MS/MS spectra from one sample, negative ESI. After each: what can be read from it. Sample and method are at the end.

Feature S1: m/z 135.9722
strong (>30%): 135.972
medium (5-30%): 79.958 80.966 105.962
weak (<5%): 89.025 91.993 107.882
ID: Reads as inorganic or metal-containing ion. This scan alone may not settle the call. (p = 0.78). Retention time: 2.2 min. Energy setting: 53.

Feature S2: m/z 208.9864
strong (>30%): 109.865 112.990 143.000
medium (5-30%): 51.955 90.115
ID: Tentative composition C6H6ClO6-. Another ion of the same compound would help confirm this. Some main peaks are unassigned, so the spectrum may be mixed. Retention time: 2.2 min. Energy setting: 53.

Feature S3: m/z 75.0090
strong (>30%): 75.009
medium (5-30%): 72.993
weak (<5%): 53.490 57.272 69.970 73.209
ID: Ion C2H3O3-, likely [M-H]- of C2H4O3; structure open. Retention time: 2.2 min. Energy setting: 53.

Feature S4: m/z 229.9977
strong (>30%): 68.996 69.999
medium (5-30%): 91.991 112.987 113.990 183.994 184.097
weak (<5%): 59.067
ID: Tentative composition C4H3F6O4-. The selected precursor is its M+1 isotope peak. (p = 0.77). Retention time: 2.2 min. Energy setting: 53.

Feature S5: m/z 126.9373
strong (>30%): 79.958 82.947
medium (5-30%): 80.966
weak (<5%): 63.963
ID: Reads as inorganic or metal-containing ion. (p = 0.80) The spectrum may be mixed. Retention time: 2.2 min. Energy setting: 53.

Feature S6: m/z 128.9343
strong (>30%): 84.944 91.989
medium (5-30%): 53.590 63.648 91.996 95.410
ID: Reads as inorganic or metal-containing ion. This scan alone may not settle the call. (p = 0.78) The spectrum may be mixed. Retention time: 2.3 min. Energy setting: 53.

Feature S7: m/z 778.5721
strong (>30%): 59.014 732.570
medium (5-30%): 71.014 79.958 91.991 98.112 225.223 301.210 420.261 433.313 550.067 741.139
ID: Probably HexCer 34:0;O4, C40H79NO10, as [M+HCOO]-. (p = 0.78). Retention time: 2.3 min. Energy setting: 53.
Peak assignments: 59.014: C2H3O2-; 71.014: C3H3O2-; 225.223: C15H29O-; 420.261: C20H38NO8-

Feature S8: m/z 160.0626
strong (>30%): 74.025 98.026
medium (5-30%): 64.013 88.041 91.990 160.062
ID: Ion C6H10NO4-, likely [M-H]- of C6H11NO4; structure open. Class: Carboxylic acids and derivatives. (p = 0.73). Retention time: 2.3 min. Energy setting: 53.
Peak assignments: 74.025: C2H4NO2- (loss of C4H6O2); 88.041: C3H6NO2- (loss of C3H4O2); 98.026: C4H4NO2- (loss of C2H6O2); 160.062: precursor
Candidates for C6H11NO4 [M-H]-, with the chance of each: N-acetyl-threonine, CC(=O)NC(C(=O)O)C(C)O (28%); not listed (72%)

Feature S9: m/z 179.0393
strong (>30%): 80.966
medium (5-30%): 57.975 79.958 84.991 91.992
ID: Reads as inorganic or metal-containing ion. (p = 0.80). Retention time: 2.3 min. Energy setting: 53.

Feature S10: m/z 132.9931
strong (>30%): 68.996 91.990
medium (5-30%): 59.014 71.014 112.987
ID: By mass alone: 71.014 C3H3O2-, 59.014 C2H3O2-. The spectrum may be mixed. Retention time: 2.3 min. Energy setting: 53.

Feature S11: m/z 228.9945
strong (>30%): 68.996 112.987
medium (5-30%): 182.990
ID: Tentative composition C4H3F6O4-. (p = 0.84). Retention time: 2.4 min. Energy setting: 53.
Peak assignments: 68.996: CF3-; 182.990: C3HF6O2- (loss of CH2O2)

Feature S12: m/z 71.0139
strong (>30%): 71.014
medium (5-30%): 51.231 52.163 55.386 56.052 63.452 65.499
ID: Tentative composition C3H3O2-. May be an in-source fragment. Retention time: 2.4 min. Energy setting: 53.

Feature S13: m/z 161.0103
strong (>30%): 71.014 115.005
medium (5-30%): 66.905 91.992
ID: Tentative composition C5H5O6-. Retention time: 2.4 min. Energy setting: 53.

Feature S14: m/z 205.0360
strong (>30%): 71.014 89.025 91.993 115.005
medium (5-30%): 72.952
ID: Tentative composition C7H9O7-. Retention time: 2.4 min. Energy setting: 53.

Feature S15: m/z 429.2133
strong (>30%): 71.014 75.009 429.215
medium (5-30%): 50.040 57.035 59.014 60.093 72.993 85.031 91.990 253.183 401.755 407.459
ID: Ion C21H33O9-, likely [M-H]- of C21H34O9; structure open. (p = 0.88). Retention time: 2.4 min. Energy setting: 53.
Peak assignments: 57.035: C3H5O-; 59.014: C2H3O2-; 71.014: C3H3O2-; 72.993: C2HO3-; 75.009: C2H3O3-; 85.031: C4H5O2-; 429.215: precursor

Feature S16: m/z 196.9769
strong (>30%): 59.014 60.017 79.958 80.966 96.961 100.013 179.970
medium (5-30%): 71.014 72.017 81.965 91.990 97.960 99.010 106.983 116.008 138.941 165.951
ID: By mass alone: 71.014 C3H3O2-, 59.014 C2H3O2-. Retention time: 2.4 min. Energy setting: 53.

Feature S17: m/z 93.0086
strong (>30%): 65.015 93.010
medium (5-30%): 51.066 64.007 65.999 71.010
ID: Mass differences fit HCN to 65.999, CO to 65.015. Retention time: 2.4 min. Energy setting: 53.

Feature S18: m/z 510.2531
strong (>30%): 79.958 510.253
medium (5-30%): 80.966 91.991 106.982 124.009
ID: Tentative composition C26H40NO7S-. (p = 0.68). Retention time: 2.5 min. Energy setting: 53.
Peak assignments: 80.966: HO3S-; 106.982: C2H3O3S-; 510.253: precursor

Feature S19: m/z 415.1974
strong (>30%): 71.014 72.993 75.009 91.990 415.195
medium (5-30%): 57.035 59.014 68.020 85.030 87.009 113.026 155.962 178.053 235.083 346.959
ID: Ion C20H31O9-, likely [M-H]- of C20H32O9; structure open. (p = 0.88). Retention time: 2.5 min. Energy setting: 53.
Peak assignments: 57.035: C3H5O-; 59.014: C2H3O2-; 71.014: C3H3O2-; 72.993: C2HO3-; 75.009: C2H3O3-; 85.030: C4H5O2-; 87.009: C3H3O3-; 235.083: C9H15O7-; 415.195: precursor

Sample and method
Species: Mus musculus
MS platform: Thermo Q Exactive Orbitrap
Study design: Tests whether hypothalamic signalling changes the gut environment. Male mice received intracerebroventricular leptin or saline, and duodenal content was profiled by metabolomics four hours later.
Sample: treatment: vehicle (saline); time: 4 h after injection; material: duodenum intestinal content; chromatography: HILIC; Merck SeQuant ZIC-HILIC (150 x 2.1 mm, 5 µm); treatment group: Vehicle
Project: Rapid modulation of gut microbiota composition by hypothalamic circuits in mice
